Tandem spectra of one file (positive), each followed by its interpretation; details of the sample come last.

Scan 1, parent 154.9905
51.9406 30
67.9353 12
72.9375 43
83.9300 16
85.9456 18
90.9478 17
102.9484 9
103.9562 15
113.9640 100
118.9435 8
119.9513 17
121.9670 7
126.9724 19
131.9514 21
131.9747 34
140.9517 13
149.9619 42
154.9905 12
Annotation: Likely inorganic or metal-containing ion. tR 589 s.

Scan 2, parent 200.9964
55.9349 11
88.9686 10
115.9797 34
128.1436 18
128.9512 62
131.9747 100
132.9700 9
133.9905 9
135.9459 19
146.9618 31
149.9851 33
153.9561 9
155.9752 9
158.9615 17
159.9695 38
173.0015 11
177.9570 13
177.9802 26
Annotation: Likely inorganic or metal-containing ion. tR 589 s.

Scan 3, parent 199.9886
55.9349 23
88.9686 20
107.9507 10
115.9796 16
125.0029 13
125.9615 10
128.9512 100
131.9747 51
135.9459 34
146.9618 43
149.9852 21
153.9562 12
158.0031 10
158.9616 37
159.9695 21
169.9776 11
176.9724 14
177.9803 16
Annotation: Likely inorganic or metal-containing ion. tR 590 s.

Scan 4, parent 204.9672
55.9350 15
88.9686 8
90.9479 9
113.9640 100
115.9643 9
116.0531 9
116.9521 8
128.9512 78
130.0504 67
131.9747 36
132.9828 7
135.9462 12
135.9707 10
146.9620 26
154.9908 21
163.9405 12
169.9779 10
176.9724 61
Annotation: Likely inorganic or metal-containing ion. tR 591 s.

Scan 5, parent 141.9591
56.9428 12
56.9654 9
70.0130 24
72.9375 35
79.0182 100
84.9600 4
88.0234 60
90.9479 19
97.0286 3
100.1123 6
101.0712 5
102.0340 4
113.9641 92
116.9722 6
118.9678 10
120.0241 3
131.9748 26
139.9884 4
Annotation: Likely inorganic or metal-containing ion. tR 592 s.

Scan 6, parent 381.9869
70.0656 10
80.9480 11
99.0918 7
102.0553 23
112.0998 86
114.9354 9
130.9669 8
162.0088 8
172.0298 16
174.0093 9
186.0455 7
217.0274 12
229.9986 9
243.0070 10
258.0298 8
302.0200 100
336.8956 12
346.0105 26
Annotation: Likely iron adduct ion: FeC13H12NO9+. tR 592 s.

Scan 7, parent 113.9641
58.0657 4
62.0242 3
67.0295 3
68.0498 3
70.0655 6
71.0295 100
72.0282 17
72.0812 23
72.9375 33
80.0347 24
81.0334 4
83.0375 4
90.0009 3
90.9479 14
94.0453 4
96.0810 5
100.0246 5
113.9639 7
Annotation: No confident match or formula. tR 593 s.

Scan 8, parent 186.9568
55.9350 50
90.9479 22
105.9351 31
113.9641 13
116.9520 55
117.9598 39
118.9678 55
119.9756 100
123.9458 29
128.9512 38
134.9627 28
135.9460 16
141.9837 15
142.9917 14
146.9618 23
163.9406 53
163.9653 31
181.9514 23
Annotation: Likely inorganic or metal-containing ion. tR 594 s.

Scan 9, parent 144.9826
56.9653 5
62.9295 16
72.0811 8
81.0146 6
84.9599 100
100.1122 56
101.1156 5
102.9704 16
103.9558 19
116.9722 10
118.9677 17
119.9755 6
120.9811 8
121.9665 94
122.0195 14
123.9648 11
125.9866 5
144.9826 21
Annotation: Likely inorganic or metal-containing ion. tR 595 s.

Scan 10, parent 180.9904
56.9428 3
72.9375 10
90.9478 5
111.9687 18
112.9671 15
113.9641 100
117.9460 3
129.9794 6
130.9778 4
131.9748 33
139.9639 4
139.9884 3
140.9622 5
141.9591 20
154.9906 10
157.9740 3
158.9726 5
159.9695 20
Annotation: Likely inorganic or metal-containing ion. tR 596 s.

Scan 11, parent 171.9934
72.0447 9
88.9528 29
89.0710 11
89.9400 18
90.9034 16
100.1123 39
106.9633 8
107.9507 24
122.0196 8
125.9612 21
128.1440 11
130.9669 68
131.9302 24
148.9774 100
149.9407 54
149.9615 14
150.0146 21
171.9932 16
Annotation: Likely inorganic or metal-containing ion. tR 597 s.

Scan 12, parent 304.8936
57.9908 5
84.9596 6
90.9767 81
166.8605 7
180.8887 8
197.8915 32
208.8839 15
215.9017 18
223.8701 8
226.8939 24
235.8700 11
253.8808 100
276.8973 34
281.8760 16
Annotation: Likely inorganic or metal-containing ion. tR 598 s.

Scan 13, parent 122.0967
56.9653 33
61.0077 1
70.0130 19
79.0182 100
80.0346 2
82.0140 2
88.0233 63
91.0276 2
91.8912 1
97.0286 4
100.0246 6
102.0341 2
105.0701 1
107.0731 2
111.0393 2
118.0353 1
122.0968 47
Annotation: Ion formula probably C8H12N+. This spectrum alone may not be enough to confirm it. Some main peaks are unassigned, so the spectrum may be mixed. tR 598 s.

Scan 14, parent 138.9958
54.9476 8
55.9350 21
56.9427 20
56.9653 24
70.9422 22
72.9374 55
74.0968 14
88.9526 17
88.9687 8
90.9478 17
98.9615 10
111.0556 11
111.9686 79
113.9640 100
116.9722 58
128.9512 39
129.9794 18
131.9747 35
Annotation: Likely inorganic or metal-containing ion. tR 602 s.

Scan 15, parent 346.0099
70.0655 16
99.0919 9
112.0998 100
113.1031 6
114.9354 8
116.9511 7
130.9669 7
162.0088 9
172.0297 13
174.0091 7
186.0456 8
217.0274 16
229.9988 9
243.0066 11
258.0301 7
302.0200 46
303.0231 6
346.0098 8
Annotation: Mass differences fit CO2 to 302.0200. Fragments with one fitting formula: 99.0919 C5H11N2+, 70.0655 C4H8N+. Often a marker: 70.0655 (proline immonium); isomers are possible. tR 603 s.

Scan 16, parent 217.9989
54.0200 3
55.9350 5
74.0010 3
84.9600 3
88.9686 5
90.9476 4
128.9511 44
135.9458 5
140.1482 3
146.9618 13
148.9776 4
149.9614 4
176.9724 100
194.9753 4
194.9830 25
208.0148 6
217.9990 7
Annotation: Likely inorganic or metal-containing ion. tR 603 s.

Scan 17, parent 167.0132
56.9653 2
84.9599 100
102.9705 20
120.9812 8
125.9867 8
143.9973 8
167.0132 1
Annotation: Likely inorganic or metal-containing ion. tR 605 s.

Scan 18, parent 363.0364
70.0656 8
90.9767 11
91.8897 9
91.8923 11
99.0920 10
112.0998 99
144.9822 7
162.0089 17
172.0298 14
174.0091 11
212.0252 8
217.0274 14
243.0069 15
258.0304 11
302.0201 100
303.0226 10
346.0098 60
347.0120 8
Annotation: Tentative formulas, best first: C10H17KN2O8P+ 0.65. The first would be C10H17N2O8P as [M+K]+. Under C10H17KN2O8P+: peaks explained: 346.0098 C10H14KNO8P+, 302.0201 C9H14KNO6P+, 258.0304 C8H14KNO4P+, 243.0069 C9H8O6P+, 217.0274 C8H10O5P+, 99.0920 C5H11N2+, 70.0656 C4H8N+. Mass differences fit NH3 to 346.0098. tR 609 s.

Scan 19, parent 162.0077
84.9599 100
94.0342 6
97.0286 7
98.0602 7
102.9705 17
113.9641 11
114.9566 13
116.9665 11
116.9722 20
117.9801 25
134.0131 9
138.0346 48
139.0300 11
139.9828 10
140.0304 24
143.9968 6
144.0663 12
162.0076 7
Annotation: Likely inorganic or metal-containing ion. tR 609 s.

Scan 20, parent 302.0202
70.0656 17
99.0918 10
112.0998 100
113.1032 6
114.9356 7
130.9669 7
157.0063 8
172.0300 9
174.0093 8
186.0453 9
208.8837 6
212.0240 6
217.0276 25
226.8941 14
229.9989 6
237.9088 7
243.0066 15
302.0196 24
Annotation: Fragments with one fitting formula: 99.0918 C5H11N2+, 70.0656 C4H8N+. Often a marker: 70.0656 (proline immonium); isomers are possible. tR 610 s.

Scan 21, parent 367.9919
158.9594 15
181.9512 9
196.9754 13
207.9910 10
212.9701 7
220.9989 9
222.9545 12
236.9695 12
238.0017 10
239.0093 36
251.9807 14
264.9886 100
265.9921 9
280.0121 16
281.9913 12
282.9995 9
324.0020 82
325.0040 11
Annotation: Likely metal adduct ion. tR 612 s.

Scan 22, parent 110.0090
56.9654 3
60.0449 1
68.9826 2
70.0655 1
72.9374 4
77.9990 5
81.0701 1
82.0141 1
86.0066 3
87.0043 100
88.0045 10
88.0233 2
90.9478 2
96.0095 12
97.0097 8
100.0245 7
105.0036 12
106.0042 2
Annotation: Likely magnesium adduct ion: MgC3H4NO2+. tR 613 s.

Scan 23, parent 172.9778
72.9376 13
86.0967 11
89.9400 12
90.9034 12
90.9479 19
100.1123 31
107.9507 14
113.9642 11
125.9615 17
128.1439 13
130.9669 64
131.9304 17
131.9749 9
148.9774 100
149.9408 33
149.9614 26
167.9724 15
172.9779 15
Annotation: Likely inorganic or metal-containing ion. tR 618 s.

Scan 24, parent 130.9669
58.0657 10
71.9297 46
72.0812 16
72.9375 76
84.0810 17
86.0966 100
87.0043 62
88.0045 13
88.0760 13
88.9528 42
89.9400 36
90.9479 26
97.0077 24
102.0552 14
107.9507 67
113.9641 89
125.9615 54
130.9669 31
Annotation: Likely iron adduct ion: FeC2H5NO2+. tR 618 s.

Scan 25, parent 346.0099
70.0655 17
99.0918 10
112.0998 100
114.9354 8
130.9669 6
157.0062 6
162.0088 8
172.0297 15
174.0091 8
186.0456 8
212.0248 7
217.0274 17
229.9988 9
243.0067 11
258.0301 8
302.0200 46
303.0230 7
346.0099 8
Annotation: Mass differences fit CO2 to 302.0200. Fragments with one fitting formula: 99.0918 C5H11N2+, 70.0655 C4H8N+. Often a marker: 70.0655 (proline immonium); isomers are possible. tR 624 s.

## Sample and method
Organism or sample type: Rattus norvegicus
Mass spectrometer: Q Exactive
Run details: sex: male
Study: Nicotine Feeding Response Metabolomics
